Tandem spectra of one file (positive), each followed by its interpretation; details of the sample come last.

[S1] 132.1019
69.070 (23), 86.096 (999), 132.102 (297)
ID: Tentatively Isoleucine, CCC(C)C(N)C(=O)O or a related isomer (C6H13NO2, [M+H]+). Likely class: Carboxylic acids and derivatives.
Chance of each structure for C6H13NO2 [M+H]+: Isoleucine, CCC(C)C(N)C(=O)O 0.53; Leucine, CC(C)CC(N)C(=O)O 0.09; Norleucine, CCCCC(N)C(=O)O 0.03; none of these 0.35
Fragment ions: 132.102 precursor; 86.096 C5H12N+

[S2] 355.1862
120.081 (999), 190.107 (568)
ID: Ion formula probably C17H27N2O6+.
Fragment ions: 190.107 C8H16NO4+; 120.081 C8H10N+

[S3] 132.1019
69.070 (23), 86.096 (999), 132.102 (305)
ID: Tentatively Isoleucine, CCC(C)C(N)C(=O)O or a related isomer (C6H13NO2, [M+H]+). Likely class: Carboxylic acids and derivatives.
Chance of each structure for C6H13NO2 [M+H]+: Isoleucine, CCC(C)C(N)C(=O)O 0.53; Leucine, CC(C)CC(N)C(=O)O 0.09; Norleucine, CCCCC(N)C(=O)O 0.03; none of these 0.35
Fragment ions: 132.102 precursor; 86.096 C5H12N+

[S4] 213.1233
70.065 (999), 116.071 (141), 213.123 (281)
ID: Tentatively Pro-Pro, O=C(O)C1CCCN1C(=O)C1CCCN1 or a related isomer (C10H16N2O3, [M+H]+). Likely class: Carboxylic acids and derivatives.
Chance of each structure for C10H16N2O3 [M+H]+: Pro-Pro, O=C(O)C1CCCN1C(=O)C1CCCN1 0.60; none of these 0.40
Fragment ions: 213.123 precursor; 116.071 C5H10NO2+; 70.065 C4H8N+

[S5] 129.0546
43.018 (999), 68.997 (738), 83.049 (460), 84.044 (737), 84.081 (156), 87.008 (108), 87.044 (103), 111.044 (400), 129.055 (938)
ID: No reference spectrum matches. Formula: undetermined. Losses from the precursor: H2O to 111.044, C2H2O to 87.044, C3H6 to 87.008, CH2O2 to 83.049. Fragments with one fitting formula: 111.044 C6H7O2+, 87.044 C4H7O2+, 87.008 C3H3O3+, 84.044 C4H6NO+, 83.049 C5H7O+, 43.018 C2H3O+.

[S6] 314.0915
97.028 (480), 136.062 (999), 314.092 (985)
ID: Ion formula probably C11H16N5O4S+.
Chance of each structure for C11H15N5O4S [M+H]+: 5'-Deoxy-5'-(methylsulfinyl)adenosine, C[S+]([O-])CC1OC(n2cnc3c(N)ncnc32)C(O)C1O 0.07; Nc1ncnc2c1ncn2C1OC(COCS)C(O)C1O 0.06; Nc1ncnc2c1ncn2C1OC(CO)C(O)C1OCS 0.03; COC1C(COS)OC(n2cnc3c(N)ncnc32)C1O 0.03; none of these 0.81
Fragment ions: 314.092 precursor; 136.062 C5H6N5+; 97.028 C5H5O2+

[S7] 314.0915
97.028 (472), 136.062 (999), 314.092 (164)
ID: Ion formula probably C11H16N5O4S+.
Chance of each structure for C11H15N5O4S [M+H]+: 5'-Deoxy-5'-(methylsulfinyl)adenosine, C[S+]([O-])CC1OC(n2cnc3c(N)ncnc32)C(O)C1O 0.07; Nc1ncnc2c1ncn2C1OC(COCS)C(O)C1O 0.06; Nc1ncnc2c1ncn2C1OC(CO)C(O)C1OCS 0.03; COC1C(COS)OC(n2cnc3c(N)ncnc32)C1O 0.03; none of these 0.81
Fragment ions: 314.092 precursor; 136.062 C5H6N5+; 97.028 C5H5O2+

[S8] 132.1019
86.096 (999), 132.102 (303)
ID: Ion C6H14NO2+, likely [M+H]+ of C6H13NO2; structure open. Likely class: Carboxylic acids and derivatives.
Chance of each structure for C6H13NO2 [M+H]+: Leucine, CC(C)CC(N)C(=O)O 0.47; Isoleucine, CCC(C)C(N)C(=O)O 0.12; Norleucine, CCCCC(N)C(=O)O 0.03; none of these 0.38
Fragment ions: 132.102 precursor; 86.096 C5H12N+

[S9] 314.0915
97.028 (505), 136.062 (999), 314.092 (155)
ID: Ion formula probably C11H16N5O4S+.
Chance of each structure for C11H15N5O4S [M+H]+: 5'-Deoxy-5'-(methylsulfinyl)adenosine, C[S+]([O-])CC1OC(n2cnc3c(N)ncnc32)C(O)C1O 0.07; Nc1ncnc2c1ncn2C1OC(COCS)C(O)C1O 0.06; Nc1ncnc2c1ncn2C1OC(CO)C(O)C1OCS 0.03; COC1C(COS)OC(n2cnc3c(N)ncnc32)C1O 0.03; none of these 0.81
Fragment ions: 314.092 precursor; 136.062 C5H6N5+; 97.028 C5H5O2+

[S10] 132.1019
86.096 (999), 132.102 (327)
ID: Tentatively Leucine, CC(C)CC(N)C(=O)O or a related isomer (C6H13NO2, [M+H]+). Likely class: Carboxylic acids and derivatives.
Chance of each structure for C6H13NO2 [M+H]+: Leucine, CC(C)CC(N)C(=O)O 0.56; Isoleucine, CCC(C)C(N)C(=O)O 0.08; none of these 0.36
Fragment ions: 132.102 precursor; 86.096 C5H12N+

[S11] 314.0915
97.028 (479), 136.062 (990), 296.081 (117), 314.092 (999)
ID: Likely 5'-Deoxy-5'-(methylsulfinyl)adenosine, C[S+]([O-])CC1OC(n2cnc3c(N)ncnc32)C(O)C1O (C11H15N5O4S, [M+H]+). Likely class: 5'-deoxyribonucleosides.
Chance of each structure for C11H15N5O4S [M+H]+: 5'-Deoxy-5'-(methylsulfinyl)adenosine, C[S+]([O-])CC1OC(n2cnc3c(N)ncnc32)C(O)C1O 0.72; none of these 0.28
Fragment ions: 314.092 precursor; 296.081 C11H14N5O3S+; 136.062 C5H6N5+ protonated adenine; 97.028 C5H5O2+

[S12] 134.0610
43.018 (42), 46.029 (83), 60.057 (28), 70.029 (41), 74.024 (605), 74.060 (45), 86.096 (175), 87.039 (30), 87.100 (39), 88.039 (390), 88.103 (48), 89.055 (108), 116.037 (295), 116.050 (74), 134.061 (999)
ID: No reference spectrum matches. Formula: undetermined. Losses from the precursor: H2O to 116.050.

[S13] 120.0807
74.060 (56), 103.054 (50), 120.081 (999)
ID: The ion is C8H10N+. A better scan would help confirm this.

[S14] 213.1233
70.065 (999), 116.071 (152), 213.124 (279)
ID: Tentatively Pro-Pro, O=C(O)C1CCCN1C(=O)C1CCCN1 or a related isomer (C10H16N2O3, [M+H]+). Likely class: Carboxylic acids and derivatives.
Chance of each structure for C10H16N2O3 [M+H]+: Pro-Pro, O=C(O)C1CCCN1C(=O)C1CCCN1 0.68; none of these 0.32
Fragment ions: 213.124 precursor; 116.071 C5H10NO2+; 70.065 C4H8N+

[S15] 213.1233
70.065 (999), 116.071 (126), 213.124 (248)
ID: Tentatively Pro-Pro, O=C(O)C1CCCN1C(=O)C1CCCN1 or a related isomer (C10H16N2O3, [M+H]+). Likely class: Carboxylic acids and derivatives.
Chance of each structure for C10H16N2O3 [M+H]+: Pro-Pro, O=C(O)C1CCCN1C(=O)C1CCCN1 0.60; none of these 0.40
Fragment ions: 213.124 precursor; 116.071 C5H10NO2+; 70.065 C4H8N+

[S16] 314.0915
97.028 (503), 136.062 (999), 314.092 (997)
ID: Ion formula probably C11H16N5O4S+.
Chance of each structure for C11H15N5O4S [M+H]+: 5'-Deoxy-5'-(methylsulfinyl)adenosine, C[S+]([O-])CC1OC(n2cnc3c(N)ncnc32)C(O)C1O 0.07; Nc1ncnc2c1ncn2C1OC(COCS)C(O)C1O 0.06; Nc1ncnc2c1ncn2C1OC(CO)C(O)C1OCS 0.03; COC1C(COS)OC(n2cnc3c(N)ncnc32)C1O 0.03; none of these 0.81
Fragment ions: 314.092 precursor; 136.062 C5H6N5+; 97.028 C5H5O2+
